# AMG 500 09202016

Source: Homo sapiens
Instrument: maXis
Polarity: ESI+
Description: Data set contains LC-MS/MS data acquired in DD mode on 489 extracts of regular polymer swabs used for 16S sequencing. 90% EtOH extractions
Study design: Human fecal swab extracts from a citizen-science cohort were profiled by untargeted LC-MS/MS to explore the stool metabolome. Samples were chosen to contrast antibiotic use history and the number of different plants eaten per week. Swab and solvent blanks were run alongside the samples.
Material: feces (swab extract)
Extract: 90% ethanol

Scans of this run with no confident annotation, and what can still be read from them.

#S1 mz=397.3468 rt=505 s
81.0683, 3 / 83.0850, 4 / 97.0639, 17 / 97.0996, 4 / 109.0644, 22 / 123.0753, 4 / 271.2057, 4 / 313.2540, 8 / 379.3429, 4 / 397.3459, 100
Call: The ion is C28H45O+.

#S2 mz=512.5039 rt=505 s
240.2702, 13 / 242.2505, 20 / 252.2698, 10 / 256.2637, 8 <C16H34NO+> / 270.2797, 34 <C17H36NO+> / 284.2988, 6 / 288.2912, 15 / 494.4918, 100 <C32H64NO2+ (loss of H2O)> / 495.4971, 25 / 512.5069, 28 <C32H66NO3+ (precursor)>
Call: Likely formula C32H65NO3 ([M+H]+, ion C32H66NO3+). Likely class: Sphingolipids. A better scan would help confirm this. Confidence 0.93.

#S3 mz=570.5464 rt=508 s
95.0849, 6 <C7H11+> / 254.2843, 12 <C17H36N+> / 266.2836, 27 <C18H36N+> / 284.2961, 40 / 302.3065, 8 / 534.5310, 20 / 552.5342, 100 <C35H70NO3+ (loss of H2O)> / 553.5362, 32 / 554.5463, 7 / 570.5471, 85 <C35H72NO4+ (precursor)>
Call: Tentative composition C35H72NO4+. A better scan would help confirm this. Confidence 0.88.

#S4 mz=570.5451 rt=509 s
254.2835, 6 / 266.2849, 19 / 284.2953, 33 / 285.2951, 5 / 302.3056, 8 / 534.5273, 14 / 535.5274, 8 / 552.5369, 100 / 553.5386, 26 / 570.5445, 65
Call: The ion is C35H72NO4+.

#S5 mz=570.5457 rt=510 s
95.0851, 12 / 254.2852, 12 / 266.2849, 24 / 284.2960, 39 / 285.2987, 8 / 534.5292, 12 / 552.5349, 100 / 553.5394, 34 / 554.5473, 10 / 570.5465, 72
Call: Tentative composition C35H72NO4+. A better scan would help confirm this.

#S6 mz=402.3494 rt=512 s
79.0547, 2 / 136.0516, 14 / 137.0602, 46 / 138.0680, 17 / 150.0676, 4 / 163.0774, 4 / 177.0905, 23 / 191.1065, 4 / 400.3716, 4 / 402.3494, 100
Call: Candidate ion formulas, none certain: C23H49NO2P+ (67% of fragment height). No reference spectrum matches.

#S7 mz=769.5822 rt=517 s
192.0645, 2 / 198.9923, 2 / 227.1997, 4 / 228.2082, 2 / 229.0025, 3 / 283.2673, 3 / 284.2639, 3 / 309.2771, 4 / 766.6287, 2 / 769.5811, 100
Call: No confident formula. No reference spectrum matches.

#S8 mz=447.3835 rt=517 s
107.0869, 20 / 135.0801, 43 <C9H11O+> / 136.0829, 15 / 139.0768, 20 / 163.0764, 51 / 165.0916, 100 <C10H13O2+> / 181.0833, 15 / 429.3730, 94 <C29H49O2+ (loss of H2O)> / 430.3767, 17 / 447.3777, 47 <C29H51O3+ (precursor)>
Call: The ion is C29H51O3+. A better scan would help confirm this. Confidence 0.96.
Chance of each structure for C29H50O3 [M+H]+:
  Tocopherylquinone, CC1=C(C)C(=O)C(CCC(C)(O)CCCC(C)CCCC(C)CCCC(C)C)=C(C)C1=O: 0.31
  Cc1c(O)c(C)c2c(c1CO)OC(C)(CCCC(C)CCCC(C)CCCC(C)C)CC2: 0.09
  13-hydroxy-alpha-tocopherol, Cc1c(C)c2c(c(C)c1O)CCC(C)(CCCC(C)CCCC(C)CCCC(C)CO)O2: 0.05
  CCCCCCCCCCCCCCCCC(C)(O)CCC1=C(C)C(=O)C(C)=C(C)C1=O: 0.05
  something else: 0.50

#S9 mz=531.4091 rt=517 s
77.0029, 10 / 85.1029, 10 / 97.1025, 11 / 99.1164, 9 <C7H15+> / 105.0003, 100 <C3H5O2S+> / 123.0121, 28 / 177.0192, 13 / 345.2079, 17 <C18H33O4S+> / 510.5141, 14 / 531.4101, 21 <C30H59O5S+ (precursor)>
Call: [M+H]+ of C30H58O5S; a weak lead is CCCCCCCCCCCCOC(=O)CCSCCC(=O)OCCCCCCC(O)CCCCC or something close to it. A better scan would help confirm this. Confidence 0.69.
Chance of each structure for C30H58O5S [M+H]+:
  Didodecyl 3,3'-sulphinylbispropionate, CCCCCCCCCCCCOC(=O)CC[S+]([O-])CCC(=O)OCCCCCCCCCCCC: 0.19
  CCCCCCCCCCCCOC(=O)CCSCCC(=O)OCCCCCCC(O)CCCCC: 0.11
  something else: 0.70

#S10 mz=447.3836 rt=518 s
107.0853, 10 <C8H11+> / 135.0795, 34 <C9H11O+> / 139.0746, 11 <C8H11O2+> / 163.0756, 19 <C10H11O2+> / 163.1116, 8 <C11H15O+> / 165.0907, 100 <C10H13O2+> / 181.0879, 8 / 429.3745, 92 / 430.3748, 22 / 447.3825, 75 <C29H51O3+ (precursor)>
Call: Likely formula C29H50O3 ([M+H]+, ion C29H51O3+). Confidence 0.85.
Chance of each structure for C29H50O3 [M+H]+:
  Tocopherylquinone, CC1=C(C)C(=O)C(CCC(C)(O)CCCC(C)CCCC(C)CCCC(C)C)=C(C)C1=O: 0.50
  CC1=C(C)C(=O)C2(CCC(C)CCCC(C)CCCC(C)CCCC(C)C)OC2(C)C1=O: 0.06
  CC1=C(C)C2=C(CCC(C)(CCCC(C)CCCC(C)CCCC(C)C)O2)C(C)(O)C1=O: 0.06
  Cc1c(O)c(C)c2c(c1CO)OC(C)(CCCC(C)CCCC(C)CCCC(C)C)CC2: 0.05
  CC1=C(C)C(C)(O)C(=O)C2=C1OC(C)(CCCC(C)CCCC(C)CCCC(C)C)CC2: 0.04
  something else: 0.29

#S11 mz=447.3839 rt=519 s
107.0857, 8 <C8H11+> / 135.0805, 29 <C9H11O+> / 163.0758, 29 <C10H11O2+> / 165.0903, 100 <C10H13O2+> / 166.0956, 10 / 181.0828, 7 / 401.3764, 10 <C28H49O+ (loss of CH2O2)> / 429.3727, 79 <C29H49O2+ (loss of H2O)> / 430.3759, 24 / 447.3822, 62 <C29H51O3+ (precursor)>
Call: Likely formula C29H50O3 ([M+H]+, ion C29H51O3+). Likely class: Prenol lipids. Confidence 0.85.
Chance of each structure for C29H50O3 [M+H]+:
  Tocopherylquinone, CC1=C(C)C(=O)C(CCC(C)(O)CCCC(C)CCCC(C)CCCC(C)C)=C(C)C1=O: 0.50
  CC1=C(C)C(=O)C2(CCC(C)CCCC(C)CCCC(C)CCCC(C)C)OC2(C)C1=O: 0.06
  CC1=C(C)C2=C(CCC(C)(CCCC(C)CCCC(C)CCCC(C)C)O2)C(C)(O)C1=O: 0.06
  Cc1c(O)c(C)c2c(c1CO)OC(C)(CCCC(C)CCCC(C)CCCC(C)C)CC2: 0.05
  CC1=C(C)C(C)(O)C(=O)C2=C1OC(C)(CCCC(C)CCCC(C)CCCC(C)C)CC2: 0.04
  something else: 0.29

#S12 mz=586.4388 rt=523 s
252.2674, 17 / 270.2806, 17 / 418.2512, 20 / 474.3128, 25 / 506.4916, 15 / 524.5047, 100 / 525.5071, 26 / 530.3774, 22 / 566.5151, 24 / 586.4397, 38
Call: Tentative composition C36H61NO3P+. A better scan would help confirm this. Much of the strong signal is not assigned to this ion.

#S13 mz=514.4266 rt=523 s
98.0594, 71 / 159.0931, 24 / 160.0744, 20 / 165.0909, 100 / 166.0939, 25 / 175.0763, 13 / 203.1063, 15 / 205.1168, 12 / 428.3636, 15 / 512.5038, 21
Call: Low-mass fragments fit 165.0909 C10H13O2+. Candidate ion formulas, none certain: C33H56NO3+ (35% of fragment height). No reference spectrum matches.

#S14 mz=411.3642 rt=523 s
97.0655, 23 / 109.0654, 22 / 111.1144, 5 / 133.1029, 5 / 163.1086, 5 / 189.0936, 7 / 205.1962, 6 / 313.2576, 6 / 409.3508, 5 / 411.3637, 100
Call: No confident formula. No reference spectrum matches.

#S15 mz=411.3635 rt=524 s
81.0699, 4 <C6H9+> / 95.0838, 7 / 97.0637, 17 <C6H9O+> / 109.0642, 29 <C7H9O+> / 119.0870, 4 / 123.0800, 4 <C8H11O+> / 145.1015, 3 <C11H13+> / 313.2541, 4 / 409.3485, 6 / 411.3636, 100 <C29H47O+ (precursor)>
Call: Tentative composition C29H47O+. A better scan would help confirm this. Confidence 0.88.
Chance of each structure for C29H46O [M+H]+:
  Stigmasta-4,22-dien-3-one, CCC(C=CC(C)C1CCC2C3CCC4=CC(=O)CCC4(C)C3CCC12C)C(C)C: 0.12
  C=C(CCC(C)C1CCC2C3CCC4=CC(=O)CCC4(C)C3CCC12C)C(C)(C)C: 0.07
  C=C(C)C(C)(C)CCC(C)C1CCC2C3CCC4=CC(=O)CCC4(C)C3CCC12C: 0.07
  CCC(=CCC(C)C)C(C)C1CCC2C3CCC4=CC(=O)CCC4(C)C3CCC12C: 0.06
  CC=C(CCC(C)C1CCC2C3CCC4=CC(=O)CCC4(C)C3CCC12C)C(C)C: 0.04
  something else: 0.64

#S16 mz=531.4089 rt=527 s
83.0827, 10 / 85.1013, 26 <C6H13+> / 104.9995, 100 <C3H5O2S+> / 111.1153, 12 / 113.1306, 10 / 123.0093, 21 / 291.1975, 28 <C15H31O3S+> / 345.2084, 56 <C18H33O4S+> / 510.5076, 12 / 531.4045, 38 <C30H59O5S+ (precursor)>
Call: [M+H]+ of C30H58O5S; a weak lead is CCCCCCCCCCCCOC(=O)CCSCCC(=O)OCCCCCCC(O)CCCCC or something close to it. A better scan would help confirm this. Confidence 0.67.
Chance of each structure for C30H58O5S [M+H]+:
  Didodecyl 3,3'-sulphinylbispropionate, CCCCCCCCCCCCOC(=O)CC[S+]([O-])CCC(=O)OCCCCCCCCCCCC: 0.17
  CCCCCCCCCCCCOC(=O)CCSCCC(=O)OCCCCCCC(O)CCCCC: 0.09
  something else: 0.74

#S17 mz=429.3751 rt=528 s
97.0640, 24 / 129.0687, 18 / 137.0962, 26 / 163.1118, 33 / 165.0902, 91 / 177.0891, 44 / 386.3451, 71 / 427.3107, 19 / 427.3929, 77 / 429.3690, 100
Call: Low-mass fragments fit 163.1118 C11H15O+, 137.0962 C9H13O+. No confident formula. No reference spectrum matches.

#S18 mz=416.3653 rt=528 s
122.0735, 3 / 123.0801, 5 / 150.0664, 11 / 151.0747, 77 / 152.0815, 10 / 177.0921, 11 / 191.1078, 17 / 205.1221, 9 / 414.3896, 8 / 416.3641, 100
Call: Low-mass fragments fit 152.0815 C7H10N3O+, 123.0801 C8H11O+. No confident formula. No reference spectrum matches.

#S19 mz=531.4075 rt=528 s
85.1016, 14 <C6H13+> / 97.1022, 15 / 105.0002, 100 <C3H5O2S+> / 123.0107, 19 <C3H7O3S+> / 169.1949, 10 <C12H25+> / 273.1856, 17 / 291.2022, 14 / 345.2135, 48 / 346.2125, 12 / 531.4063, 24 <C30H59O5S+ (precursor)>
Call: [M+H]+ of C30H58O5S; a weak lead is CCCCCCCCCCCCOC(=O)CCSCCC(=O)OCCCCCCC(O)CCCCC or something close to it. A better scan would help confirm this. Confidence 0.69.
Chance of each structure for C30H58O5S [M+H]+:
  Didodecyl 3,3'-sulphinylbispropionate, CCCCCCCCCCCCOC(=O)CC[S+]([O-])CCC(=O)OCCCCCCCCCCCC: 0.19
  CCCCCCCCCCCCOC(=O)CCSCCC(=O)OCCCCCCC(O)CCCCC: 0.10
  something else: 0.71

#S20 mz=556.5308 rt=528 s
95.0854, 6 <C7H11+> / 254.2814, 6 / 266.2851, 23 / 281.2493, 5 / 284.2957, 32 / 520.5084, 9 <C34H66NO2+ (loss of 2 H2O)> / 538.5189, 100 <C34H68NO3+ (loss of H2O)> / 539.5224, 28 / 540.5258, 9 / 556.5310, 28 <C34H70NO4+ (precursor)>
Call: Likely the lipid Cer 34:0;O3 (C34H69NO4, [M+H]+). Confidence 0.84.

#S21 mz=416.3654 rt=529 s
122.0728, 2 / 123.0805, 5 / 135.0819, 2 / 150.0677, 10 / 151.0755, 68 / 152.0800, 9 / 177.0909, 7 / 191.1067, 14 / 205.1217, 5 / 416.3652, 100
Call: Low-mass fragments fit 151.0755 C9H11O2+, 123.0805 C8H11O+. Candidate ion formulas, none certain: C24H51NO2P+ (61% of fragment height). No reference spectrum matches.

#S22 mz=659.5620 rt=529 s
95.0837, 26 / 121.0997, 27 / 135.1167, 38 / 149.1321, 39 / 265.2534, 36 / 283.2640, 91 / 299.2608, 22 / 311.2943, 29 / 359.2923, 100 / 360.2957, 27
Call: Likely formula C42H74O5 ([M+H]+, ion C42H75O5+).

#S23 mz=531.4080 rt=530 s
85.1004, 18 <C6H13+> / 99.1154, 23 / 105.0001, 100 <C3H5O2S+> / 111.1156, 9 / 113.1322, 9 <C8H17+> / 123.0118, 39 <C3H7O3S+> / 273.1888, 24 <C15H29O2S+> / 291.2017, 12 / 345.2101, 63 <C18H33O4S+> / 531.4072, 22 <C30H59O5S+ (precursor)>
Call: [M+H]+ of C30H58O5S; a weak lead is CCCCCCCCCCCCOC(=O)CCSCCC(=O)OCCCCCCC(O)CCCCC or something close to it. A better scan would help confirm this. Confidence 0.69.
Chance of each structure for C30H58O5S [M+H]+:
  Didodecyl 3,3'-sulphinylbispropionate, CCCCCCCCCCCCOC(=O)CC[S+]([O-])CCC(=O)OCCCCCCCCCCCC: 0.19
  CCCCCCCCCCCCOC(=O)CCSCCC(=O)OCCCCCCC(O)CCCCC: 0.10
  something else: 0.71

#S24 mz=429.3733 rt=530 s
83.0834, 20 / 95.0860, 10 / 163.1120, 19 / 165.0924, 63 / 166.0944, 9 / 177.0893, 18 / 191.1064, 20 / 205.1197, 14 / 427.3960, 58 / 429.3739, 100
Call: The ion is C29H49O2+.

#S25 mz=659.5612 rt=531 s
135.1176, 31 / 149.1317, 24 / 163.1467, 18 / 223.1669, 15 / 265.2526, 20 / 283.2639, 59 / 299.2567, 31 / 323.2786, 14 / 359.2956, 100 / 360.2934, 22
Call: Likely formula C42H74O5 ([M+H]+, ion C42H75O5+).

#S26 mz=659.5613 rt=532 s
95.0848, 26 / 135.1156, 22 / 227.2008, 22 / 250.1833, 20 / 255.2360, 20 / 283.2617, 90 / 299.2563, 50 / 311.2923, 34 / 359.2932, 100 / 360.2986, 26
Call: Tentative composition C42H75O5+.

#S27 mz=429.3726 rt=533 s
137.0961, 9 <C9H13O+> / 149.0954, 13 <C10H13O+> / 163.1129, 19 / 165.0903, 93 <C10H13O2+> / 177.0908, 20 <C11H13O2+> / 191.1077, 14 / 205.1216, 14 <C13H17O2+> / 219.1393, 8 / 427.3968, 20 / 429.3722, 100 <C29H49O2+ (precursor)>
Call: The ion is C29H49O2+. A better scan would help confirm this. Confidence 0.97.

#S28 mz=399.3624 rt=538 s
83.0490, 2 <C5H7O+> / 95.0876, 3 / 97.0641, 22 <C6H9O+> / 109.0644, 20 <C7H9O+> / 110.0687, 2 / 123.0817, 3 / 135.1168, 2 <C10H15+> / 163.1133, 2 / 381.3495, 7 / 399.3636, 100 <C28H47O+ (precursor)>
Call: [M+H]+ of C28H46O; best candidate, uncertain: campest-4-en-3-one, CC(C)C(C)CCC(C)C1CCC2C3CCC4=CC(=O)CCC4(C)C3CCC12C. Confidence 0.67.
Chance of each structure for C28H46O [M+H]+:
  campest-4-en-3-one, CC(C)C(C)CCC(C)C1CCC2C3CCC4=CC(=O)CCC4(C)C3CCC12C: 0.67
  CCC(C)CCCC(C)C1CCC2C3CCC4=CC(=O)CCC4(C)C3CCC12C: 0.03
  something else: 0.30

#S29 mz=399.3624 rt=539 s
83.0484, 2 <C5H7O+> / 95.0845, 2 <C7H11+> / 97.0644, 18 <C6H9O+> / 109.0646, 22 <C7H9O+> / 110.0674, 2 / 121.1009, 2 <C9H13+> / 123.0798, 4 <C8H11O+> / 381.3518, 3 <C28H45+ (loss of H2O)> / 397.4248, 2 / 399.3627, 100 <C28H47O+ (precursor)>
Call: [M+H]+ of C28H46O; best candidate, uncertain: campest-4-en-3-one, CC(C)C(C)CCC(C)C1CCC2C3CCC4=CC(=O)CCC4(C)C3CCC12C. Confidence 0.67.
Chance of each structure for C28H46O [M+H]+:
  campest-4-en-3-one, CC(C)C(C)CCC(C)C1CCC2C3CCC4=CC(=O)CCC4(C)C3CCC12C: 0.67
  CCC(C)CCCC(C)C1CCC2C3CCC4=CC(=O)CCC4(C)C3CCC12C: 0.03
  something else: 0.30

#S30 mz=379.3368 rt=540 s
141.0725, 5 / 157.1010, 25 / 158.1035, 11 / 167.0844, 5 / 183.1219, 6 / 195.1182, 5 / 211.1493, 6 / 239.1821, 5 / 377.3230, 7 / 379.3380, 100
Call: Low-mass fragments fit 157.1010 C12H13+. No confident formula. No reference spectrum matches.

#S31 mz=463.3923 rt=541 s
81.0687, 3 / 85.1014, 3 / 98.9838, 100 <H4O4P+> / 105.0704, 3 / 116.9950, 27 / 149.1311, 3 / 151.0788, 3 / 183.2090, 3 / 446.4036, 3 / 463.3973, 15
Call: Tentative composition C26H56O4P+. Confidence 0.77.

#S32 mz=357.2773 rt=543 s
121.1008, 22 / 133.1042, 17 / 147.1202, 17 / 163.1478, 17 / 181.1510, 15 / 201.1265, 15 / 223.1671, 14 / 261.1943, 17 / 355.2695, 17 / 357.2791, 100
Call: Tentative composition C24H37O2+. A better scan would help confirm this.

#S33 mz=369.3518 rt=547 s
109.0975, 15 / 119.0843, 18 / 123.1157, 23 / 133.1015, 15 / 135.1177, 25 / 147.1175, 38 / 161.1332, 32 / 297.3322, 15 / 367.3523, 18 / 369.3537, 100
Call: Low-mass fragments fit 133.1015 C10H13+. No confident formula. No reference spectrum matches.

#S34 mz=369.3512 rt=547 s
81.0705, 15 <C6H9+> / 95.0861, 21 <C7H11+> / 109.1007, 14 <C8H13+> / 121.0990, 11 / 135.1168, 13 <C10H15+> / 147.1167, 27 <C11H15+> / 161.1325, 31 <C12H17+> / 175.1509, 15 / 243.2115, 11 / 369.3519, 100
Call: [M+H-2H2O]+ of C27H48O2; a weak lead is 5beta-cholestane-3alpha,7alpha-diol, CC(C)CCCC(C)C1CCC2C3C(O)CC4CC(O)CCC4(C)C3CCC12C or something close to it. Confidence 0.51.
Chance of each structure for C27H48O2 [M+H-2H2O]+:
  5-beta-cholestan-3-beta,6-beta-diol, CC(C)CCCC(C)C1CCC2C3CC(O)C4CC(O)CCC4(C)C3CCC12C: 0.13
  CC(C)CCCC(C)C1CCC2C3CCC4CC(O)CC(O)C4(C)C3CCC12C: 0.06
  5beta-cholestane-3alpha,7alpha-diol, CC(C)CCCC(C)C1CCC2C3C(O)CC4CC(O)CCC4(C)C3CCC12C: 0.05
  5alpha-Hydroxycholesterol, CC(C)CCCC(C)C1CCC2C3CCC4(O)CC(O)CCC4(C)C3CCC12C: 0.05
  something else: 0.71
